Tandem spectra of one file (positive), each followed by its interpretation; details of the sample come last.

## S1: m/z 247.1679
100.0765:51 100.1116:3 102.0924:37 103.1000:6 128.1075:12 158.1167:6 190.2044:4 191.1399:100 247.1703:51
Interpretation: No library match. No formula scored well. Fragments with one fitting formula: 102.0924 C5H12NO+, 100.0765 C5H10NO+. Elutes at 1.9 min.

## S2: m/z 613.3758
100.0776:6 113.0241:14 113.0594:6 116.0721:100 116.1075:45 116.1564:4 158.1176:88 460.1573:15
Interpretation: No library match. No formula scored well. Fragments with one fitting formula: 116.1075 C6H14NO+, 113.0241 C5H5O3+. Elutes at 2.1 min.

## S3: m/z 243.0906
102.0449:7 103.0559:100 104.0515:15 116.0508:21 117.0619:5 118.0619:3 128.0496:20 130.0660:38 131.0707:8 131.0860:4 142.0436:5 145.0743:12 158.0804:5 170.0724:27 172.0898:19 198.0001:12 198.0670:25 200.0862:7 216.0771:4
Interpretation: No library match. No formula scored well. Mass differences fit CH3NO to 198.0670. Fragments with one fitting formula: 128.0496 C9H6N+. Elutes at 2.2 min.

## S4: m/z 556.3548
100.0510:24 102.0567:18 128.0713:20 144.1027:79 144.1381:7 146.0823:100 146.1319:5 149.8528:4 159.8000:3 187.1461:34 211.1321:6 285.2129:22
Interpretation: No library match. No formula scored well. Fragments with one fitting formula: 144.1027 C7H14NO2+, 128.0713 C6H10NO2+. Elutes at 2.4 min.

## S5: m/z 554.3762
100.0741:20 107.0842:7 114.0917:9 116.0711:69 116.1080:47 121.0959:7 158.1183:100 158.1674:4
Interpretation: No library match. No formula scored well. Fragments with one fitting formula: 158.1183 C8H16NO2+, 121.0959 C4H13N2O2+, 116.0711 C5H10NO2+, 114.0917 C6H12NO+. Elutes at 2.5 min.

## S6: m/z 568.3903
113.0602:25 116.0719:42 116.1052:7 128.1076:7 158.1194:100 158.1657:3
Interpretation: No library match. No formula scored well. Fragments with one fitting formula: 128.1076 C7H14NO+, 113.0602 C6H9O2+. Elutes at 2.6 min.

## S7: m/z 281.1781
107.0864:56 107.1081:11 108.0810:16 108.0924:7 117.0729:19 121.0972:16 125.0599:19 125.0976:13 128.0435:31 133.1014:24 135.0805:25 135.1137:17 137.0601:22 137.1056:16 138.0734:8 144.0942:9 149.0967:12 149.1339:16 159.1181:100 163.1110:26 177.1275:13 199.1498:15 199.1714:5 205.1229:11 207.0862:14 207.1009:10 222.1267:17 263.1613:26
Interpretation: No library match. No formula scored well. Mass differences fit C5H8O4 to 149.1339. Fragments with one fitting formula: 133.1014 C10H13+, 108.0810 C7H10N+, 107.0864 C8H11+. Elutes at 2.9 min.

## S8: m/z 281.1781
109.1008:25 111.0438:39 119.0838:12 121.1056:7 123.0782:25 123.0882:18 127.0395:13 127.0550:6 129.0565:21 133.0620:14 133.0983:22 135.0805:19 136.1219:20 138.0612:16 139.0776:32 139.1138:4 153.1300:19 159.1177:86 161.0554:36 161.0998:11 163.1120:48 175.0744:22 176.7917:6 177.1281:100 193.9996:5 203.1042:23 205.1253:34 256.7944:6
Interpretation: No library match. No formula scored well. Fragments with one fitting formula: 159.1177 C12H15+, 109.1008 C8H13+. Elutes at 3.0 min.

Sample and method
Species: Salinispora mooreana
MS platform: 6520 Quadrupole Time-of-Flight LC/MS
Strain: CNS_237
Extract: ethyl acetate
Setting: isolation site: Palau
Time: day 12
Medium: A1 medium
Study: Salinispora chemotyping project
